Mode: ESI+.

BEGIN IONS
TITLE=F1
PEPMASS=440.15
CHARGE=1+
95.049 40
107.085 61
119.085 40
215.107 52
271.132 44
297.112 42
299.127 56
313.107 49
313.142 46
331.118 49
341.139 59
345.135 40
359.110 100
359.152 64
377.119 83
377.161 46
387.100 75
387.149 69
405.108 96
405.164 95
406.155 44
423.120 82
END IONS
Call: Low-mass fragments fit 119.085 C9H11+, 107.085 C8H11+. Observed at 3.9 min.

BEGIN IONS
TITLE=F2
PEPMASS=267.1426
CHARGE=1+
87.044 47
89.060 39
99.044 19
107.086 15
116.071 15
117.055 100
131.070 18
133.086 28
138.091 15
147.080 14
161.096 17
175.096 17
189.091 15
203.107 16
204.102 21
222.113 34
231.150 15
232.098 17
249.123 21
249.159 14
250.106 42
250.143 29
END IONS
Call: Low-mass fragments fit 138.091 C8H12NO+, 133.086 C6H13O3+, 131.070 C6H11O3+, 117.055 C5H9O3+, 116.071 C5H10NO2+, 107.086 C8H11+, 99.044 C5H7O2+, 89.060 C4H9O2+, 87.044 C4H7O2+. Commonly read as 133.086 (polyethylene glycol unit), 89.060 (polyethylene glycol unit), though other structures fit. Observed at 3.4 min.

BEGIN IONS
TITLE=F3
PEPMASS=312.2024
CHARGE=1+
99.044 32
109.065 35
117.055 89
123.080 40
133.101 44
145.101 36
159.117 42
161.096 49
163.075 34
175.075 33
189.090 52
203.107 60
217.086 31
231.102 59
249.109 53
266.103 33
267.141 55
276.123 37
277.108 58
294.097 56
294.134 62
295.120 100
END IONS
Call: Low-mass fragments fit 109.065 C7H9O+. Observed at 3.4 min.

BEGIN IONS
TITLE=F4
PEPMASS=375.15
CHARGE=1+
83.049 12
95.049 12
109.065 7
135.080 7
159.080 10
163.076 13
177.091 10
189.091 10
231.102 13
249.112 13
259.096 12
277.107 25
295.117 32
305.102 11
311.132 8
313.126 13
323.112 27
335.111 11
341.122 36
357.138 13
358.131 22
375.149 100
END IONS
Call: Low-mass fragments fit 135.080 C9H11O+, 109.065 C7H9O+, 95.049 C6H7O+, 83.049 C5H7O+. Observed at 3.7 min.

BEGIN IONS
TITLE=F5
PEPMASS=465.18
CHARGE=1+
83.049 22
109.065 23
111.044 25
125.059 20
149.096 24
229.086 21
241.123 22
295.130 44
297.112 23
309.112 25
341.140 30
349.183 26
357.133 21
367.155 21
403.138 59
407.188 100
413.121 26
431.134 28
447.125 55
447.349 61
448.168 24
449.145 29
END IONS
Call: Low-mass fragments fit 111.044 C6H7O2+, 109.065 C7H9O+, 83.049 C5H7O+. Observed at 4.0 min.

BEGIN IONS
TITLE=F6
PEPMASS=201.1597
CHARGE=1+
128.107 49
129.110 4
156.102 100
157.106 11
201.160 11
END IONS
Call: Low-mass fragments fit 156.102 C8H14NO2+, 128.107 C7H14NO+. Observed at 3.5 min.

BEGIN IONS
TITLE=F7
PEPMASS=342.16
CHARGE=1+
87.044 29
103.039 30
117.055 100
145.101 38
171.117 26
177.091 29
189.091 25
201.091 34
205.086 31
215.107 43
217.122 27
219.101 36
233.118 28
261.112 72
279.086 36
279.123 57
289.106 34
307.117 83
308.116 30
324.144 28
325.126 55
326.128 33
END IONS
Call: Low-mass fragments fit 171.117 C13H15+, 145.101 C11H13+, 117.055 C5H9O3+, 103.039 C4H7O3+, 87.044 C4H7O2+. Observed at 3.7 min.

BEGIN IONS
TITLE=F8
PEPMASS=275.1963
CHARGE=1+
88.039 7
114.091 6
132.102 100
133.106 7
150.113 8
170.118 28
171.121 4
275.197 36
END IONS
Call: Low-mass fragments fit 170.118 C9H16NO2+, 150.113 C6H16NO3+, 132.102 C6H14NO2+, 114.091 C6H12NO+, 88.039 C3H6NO2+. Observed at 3.7 min.

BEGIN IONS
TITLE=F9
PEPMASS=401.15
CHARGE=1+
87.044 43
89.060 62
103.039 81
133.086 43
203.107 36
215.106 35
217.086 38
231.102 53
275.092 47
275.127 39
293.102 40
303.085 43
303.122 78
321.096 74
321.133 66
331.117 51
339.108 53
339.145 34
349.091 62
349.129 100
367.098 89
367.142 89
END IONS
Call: Probably not a sample metabolite as such: calcium adduct ion, CaC14H33O8S+. Observed at 3.4 min.

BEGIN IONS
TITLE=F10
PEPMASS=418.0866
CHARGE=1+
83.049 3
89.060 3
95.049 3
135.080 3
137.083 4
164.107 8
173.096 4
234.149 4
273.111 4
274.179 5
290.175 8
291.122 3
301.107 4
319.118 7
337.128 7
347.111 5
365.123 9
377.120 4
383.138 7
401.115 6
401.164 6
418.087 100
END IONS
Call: Low-mass fragments fit 164.107 C10H14NO+, 95.049 C6H7O+, 89.060 C4H9O2+, 83.049 C5H7O+. Commonly read as 89.060 (polyethylene glycol unit), though other structures fit. Observed at 3.7 min.

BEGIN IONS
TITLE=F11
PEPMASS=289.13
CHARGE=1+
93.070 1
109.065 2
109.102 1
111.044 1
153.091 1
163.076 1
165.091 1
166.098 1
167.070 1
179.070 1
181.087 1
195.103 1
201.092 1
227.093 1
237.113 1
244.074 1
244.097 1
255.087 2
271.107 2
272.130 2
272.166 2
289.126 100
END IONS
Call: Low-mass fragments fit 111.044 C6H7O2+, 109.102 C8H13+, 109.065 C7H9O+, 93.070 C7H9+. Observed at 3.4 min.

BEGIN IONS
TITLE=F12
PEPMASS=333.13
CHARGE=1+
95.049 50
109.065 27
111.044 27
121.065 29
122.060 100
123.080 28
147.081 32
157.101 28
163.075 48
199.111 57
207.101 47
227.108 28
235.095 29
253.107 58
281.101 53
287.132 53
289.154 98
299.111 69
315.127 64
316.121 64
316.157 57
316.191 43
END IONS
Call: Low-mass fragments fit 157.101 C12H13+, 121.065 C8H9O+, 109.065 C7H9O+, 95.049 C6H7O+. Observed at 3.5 min.

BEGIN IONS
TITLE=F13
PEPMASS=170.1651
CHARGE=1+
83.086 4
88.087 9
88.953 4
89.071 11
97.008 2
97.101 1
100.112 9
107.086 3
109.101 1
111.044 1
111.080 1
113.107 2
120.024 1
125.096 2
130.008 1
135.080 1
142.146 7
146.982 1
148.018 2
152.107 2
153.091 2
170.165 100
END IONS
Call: Low-mass fragments fit 113.107 C6H13N2+, 109.101 C8H13+, 100.112 C6H14N+, 97.101 C7H13+, 88.087 C3H10N3+, 83.086 C6H11+. Observed at 3.5 min.

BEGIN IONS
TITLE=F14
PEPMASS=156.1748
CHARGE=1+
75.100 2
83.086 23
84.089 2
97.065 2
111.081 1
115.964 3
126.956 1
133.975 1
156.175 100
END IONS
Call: Low-mass fragments fit 83.086 C6H11+. Observed at 3.8 min.

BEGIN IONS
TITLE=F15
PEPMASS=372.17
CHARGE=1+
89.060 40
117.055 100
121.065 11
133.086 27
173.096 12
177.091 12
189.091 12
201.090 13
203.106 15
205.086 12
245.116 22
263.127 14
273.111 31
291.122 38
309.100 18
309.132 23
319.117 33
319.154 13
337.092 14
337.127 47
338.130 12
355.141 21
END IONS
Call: Likely metal adduct ion. A better scan would help confirm this. Observed at 3.9 min.

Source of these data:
Source given for the study: environmental samples
Acquired on: Q Exactive
Preparation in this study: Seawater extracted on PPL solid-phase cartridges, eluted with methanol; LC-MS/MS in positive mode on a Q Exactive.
Run details: material: seawater dissolved organic matter; method: positive mode; extract: PPL solid-phase extraction
Study: Marine DOM Hawaii K-Bay Survey
